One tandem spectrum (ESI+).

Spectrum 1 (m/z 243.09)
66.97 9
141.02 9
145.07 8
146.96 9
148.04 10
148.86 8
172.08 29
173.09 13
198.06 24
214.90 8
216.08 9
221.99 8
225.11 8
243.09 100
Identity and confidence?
Tentative composition C12H11N4O2+. tR 526 s.

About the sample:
Source given for the study: Microbial and fungal isolates from lichen
MS platform: maXis
Preparation in this study: Agar plugs extracted with 4:1 ethyl acetate-methanol plus 0.1% TFA, sonicated, dried, resuspended in acetonitrile; UHPLC Kinetex C18 with water/acetonitrile formic acid gradient, maXis Q-TOF, ESI positive, data-dependent MS/MS.
Sample: material: agar culture extract
Title: Lichen isolates
Accession: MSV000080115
